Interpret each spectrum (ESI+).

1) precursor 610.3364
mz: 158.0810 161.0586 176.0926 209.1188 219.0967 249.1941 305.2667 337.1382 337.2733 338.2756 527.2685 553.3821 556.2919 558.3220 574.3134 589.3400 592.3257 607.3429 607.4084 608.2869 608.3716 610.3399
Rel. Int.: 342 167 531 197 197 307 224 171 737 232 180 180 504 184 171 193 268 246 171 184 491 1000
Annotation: Precursor loses H2O to 592.3257, 2 H2O to 574.3134. Retention time: 427 s.

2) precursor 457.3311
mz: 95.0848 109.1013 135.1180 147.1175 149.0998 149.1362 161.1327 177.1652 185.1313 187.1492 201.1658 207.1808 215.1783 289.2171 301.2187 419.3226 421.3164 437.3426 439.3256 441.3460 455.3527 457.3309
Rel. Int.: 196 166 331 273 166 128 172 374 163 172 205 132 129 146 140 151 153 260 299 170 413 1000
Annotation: Ion formula probably C29H45O4+. Retention time: 427 s.

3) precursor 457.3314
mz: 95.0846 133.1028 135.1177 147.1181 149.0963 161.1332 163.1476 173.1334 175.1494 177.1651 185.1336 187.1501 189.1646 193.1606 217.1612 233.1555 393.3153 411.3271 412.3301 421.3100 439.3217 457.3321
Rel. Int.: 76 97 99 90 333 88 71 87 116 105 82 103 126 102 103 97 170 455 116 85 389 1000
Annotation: Ion C29H45O4+, likely [M+H]+ of C29H44O4; structure open. (p = 0.82). Retention time: 430 s.
Candidates for C29H44O4 [M+H]+, with the chance of each: 30-Norhederagenin, C=C1CCC2(C(=O)O)CCC3(C)C(=CCC4C5(C)CCC(O)C(C)(CO)C5CCC43C)C2C1, p=0.11; CC(C)=CCCC1=C2C(CC3(C)C2CC(O)C2C4(C)CCC(O)C(C)C4CCC23C)OC1=O, p=0.04; other, p=0.85
Peak formulas, by exact mass: 95.0846 C7H11+; 135.1177 C10H15+; 147.1181 C11H15+; 149.0963 C10H13O+; 161.1332 C12H17+; 163.1476 C12H19+; 173.1334 C13H17+; 175.1494 C13H19+; 177.1651 C13H21+; 185.1336 C14H17+; 189.1646 C14H21+; 233.1555 C15H21O2+; 393.3153 C28H41O+ (loss of CH2O2 + H2O); 411.3271 C28H43O2+ (loss of CH2O2); 421.3100 C29H41O2+ (loss of 2 H2O); 439.3217 C29H43O3+ (loss of H2O); 457.3321 precursor

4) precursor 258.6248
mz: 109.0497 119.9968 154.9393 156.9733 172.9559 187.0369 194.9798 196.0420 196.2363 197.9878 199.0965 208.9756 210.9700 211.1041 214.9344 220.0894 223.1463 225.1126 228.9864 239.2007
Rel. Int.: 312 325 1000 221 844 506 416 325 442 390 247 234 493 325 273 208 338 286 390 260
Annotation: Reads as inorganic or metal-containing ion. A better scan would help confirm this. (p = 0.77). Retention time: 430 s.

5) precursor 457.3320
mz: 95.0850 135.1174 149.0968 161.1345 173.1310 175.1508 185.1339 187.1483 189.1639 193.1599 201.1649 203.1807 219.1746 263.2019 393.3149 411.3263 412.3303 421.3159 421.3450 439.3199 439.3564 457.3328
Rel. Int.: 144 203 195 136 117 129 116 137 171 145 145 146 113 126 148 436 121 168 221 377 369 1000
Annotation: Ion formula probably C29H45O4+. (p = 0.64). Retention time: 431 s.
Peak formulas, by exact mass: 95.0850 C7H11+; 135.1174 C10H15+; 149.0968 C10H13O+; 185.1339 C14H17+; 187.1483 C14H19+; 189.1639 C14H21+; 193.1599 C13H21O+; 201.1649 C15H21+; 203.1807 C15H23+; 219.1746 C15H23O+; 263.2019 C17H27O2+; 393.3149 C28H41O+ (loss of CH2O2 + H2O); 411.3263 C28H43O2+ (loss of CH2O2); 439.3199 C29H43O3+ (loss of H2O); 457.3328 precursor

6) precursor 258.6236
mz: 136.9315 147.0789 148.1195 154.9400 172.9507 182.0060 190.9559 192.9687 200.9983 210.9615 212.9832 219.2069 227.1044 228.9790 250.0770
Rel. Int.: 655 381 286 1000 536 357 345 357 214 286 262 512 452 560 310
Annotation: Reads as inorganic or metal-containing ion. A better scan would help confirm this. (p = 0.66). Retention time: 431 s.

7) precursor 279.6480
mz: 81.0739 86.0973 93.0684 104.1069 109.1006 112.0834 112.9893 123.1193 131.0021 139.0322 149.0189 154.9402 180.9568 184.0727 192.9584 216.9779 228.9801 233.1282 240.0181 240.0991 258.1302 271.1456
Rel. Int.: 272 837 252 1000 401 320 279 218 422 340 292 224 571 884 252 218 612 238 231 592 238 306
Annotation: Unassigned. Retention time: 431 s.

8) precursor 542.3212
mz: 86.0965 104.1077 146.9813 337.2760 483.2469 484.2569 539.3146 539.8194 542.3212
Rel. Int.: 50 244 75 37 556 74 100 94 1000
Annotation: Tentatively the lipid LPC 18:2 (C26H50NO7P, [M+Na]+). (p = 0.70). Retention time: 432 s.
Peak formulas, by exact mass: 86.0965 C5H12N+; 104.1077 C5H14NO+; 146.9813 C2H5NaO4P+; 337.2760 C21H37O3+; 483.2469 C23H41NaO7P+ (loss of C3H9N); 542.3212 precursor

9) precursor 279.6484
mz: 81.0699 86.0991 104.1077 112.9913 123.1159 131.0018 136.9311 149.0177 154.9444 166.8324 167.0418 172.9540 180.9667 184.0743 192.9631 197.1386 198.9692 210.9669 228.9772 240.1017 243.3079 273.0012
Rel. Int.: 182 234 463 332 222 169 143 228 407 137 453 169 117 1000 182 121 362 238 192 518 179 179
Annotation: Unknown. Retention time: 432 s.

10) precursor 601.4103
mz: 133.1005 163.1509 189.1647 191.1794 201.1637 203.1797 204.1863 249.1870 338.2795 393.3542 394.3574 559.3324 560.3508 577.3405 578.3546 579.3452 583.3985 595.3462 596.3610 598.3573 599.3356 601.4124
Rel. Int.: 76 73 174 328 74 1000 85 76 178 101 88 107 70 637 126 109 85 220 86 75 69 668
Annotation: Ion formula probably C36H57O7+. (p = 0.83). Retention time: 432 s.
Peak formulas, by exact mass: 133.1005 C10H13+; 189.1647 C14H21+; 191.1794 C14H23+; 201.1637 C15H21+; 203.1797 C15H23+; 249.1870 C16H25O2+; 393.3542 C29H45+; 583.3985 C36H55O6+ (loss of H2O); 601.4124 precursor

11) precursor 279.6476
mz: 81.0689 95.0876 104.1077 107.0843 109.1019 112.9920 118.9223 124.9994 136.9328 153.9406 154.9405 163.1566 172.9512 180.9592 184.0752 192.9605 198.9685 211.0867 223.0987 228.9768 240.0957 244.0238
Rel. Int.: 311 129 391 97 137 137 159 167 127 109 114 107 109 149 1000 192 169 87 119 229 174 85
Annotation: No confident match or formula. Retention time: 433 s.

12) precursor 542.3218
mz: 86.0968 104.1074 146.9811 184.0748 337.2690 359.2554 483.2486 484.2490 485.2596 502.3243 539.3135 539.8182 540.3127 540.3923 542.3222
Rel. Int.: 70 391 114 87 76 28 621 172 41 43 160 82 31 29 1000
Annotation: Ion C26H50NNaO7P+, likely [M+Na]+ of C26H50NO7P; structure open. (p = 0.94). Retention time: 434 s.
Peak formulas, by exact mass: 86.0968 C5H12N+; 104.1074 C5H14NO+; 146.9811 C2H5NaO4P+; 359.2554 C21H36NaO3+; 483.2486 C23H41NaO7P+ (loss of C3H9N); 542.3222 precursor

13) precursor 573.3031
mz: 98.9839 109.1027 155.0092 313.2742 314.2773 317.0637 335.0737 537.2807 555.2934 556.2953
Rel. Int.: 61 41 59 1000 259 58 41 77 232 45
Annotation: Likely the lipid LPI 16:0 (C25H49O12P, [M+H]+). (p = 0.84). Retention time: 437 s.
Peak formulas, by exact mass: 98.9839 H4O4P+; 313.2742 C19H37O3+; 317.0637 C9H18O10P+; 335.0737 C9H20O11P+; 537.2807 C25H46O10P+ (loss of 2 H2O); 555.2934 C25H48O11P+ (loss of H2O)

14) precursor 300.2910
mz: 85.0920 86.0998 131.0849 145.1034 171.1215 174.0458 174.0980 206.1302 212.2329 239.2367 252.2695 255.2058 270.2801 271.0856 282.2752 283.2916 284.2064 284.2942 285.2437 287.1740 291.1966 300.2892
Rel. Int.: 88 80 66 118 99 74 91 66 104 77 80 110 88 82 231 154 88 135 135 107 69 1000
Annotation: Ion formula probably C18H38NO2+. Retention time: 438 s.

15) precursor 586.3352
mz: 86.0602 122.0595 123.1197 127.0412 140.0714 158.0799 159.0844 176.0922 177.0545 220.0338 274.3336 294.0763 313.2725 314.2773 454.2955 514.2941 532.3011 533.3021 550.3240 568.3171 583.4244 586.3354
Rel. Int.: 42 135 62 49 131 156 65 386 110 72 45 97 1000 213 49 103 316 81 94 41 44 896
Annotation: Ion C26H53NO11P+, likely [M+H]+ of C26H52NO11P; structure open. Likely class: Glycerophospholipids. (p = 0.77). Retention time: 438 s.
Peak formulas, by exact mass: 86.0602 C4H8NO+; 122.0595 C7H8NO+; 140.0714 C7H10NO2+; 176.0922 C7H14NO4+; 177.0545 C10H9O3+; 313.2725 C19H37O3+; 454.2955 C21H45NO7P+; 514.2941 C26H45NO7P+ (loss of H8O4); 586.3354 precursor

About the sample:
Organism or sample type: Mus musculus
Mass spectrometer: maXis
Antibiotics: none
Genotype: Cd8a knockout
Strain: FVB
Treatment: normal chow diet
Extract: ethanol-water (9:1)
Health: FVB, CD8ko
Method: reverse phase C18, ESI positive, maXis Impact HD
Material: feces
Time: 2-4 months
Title: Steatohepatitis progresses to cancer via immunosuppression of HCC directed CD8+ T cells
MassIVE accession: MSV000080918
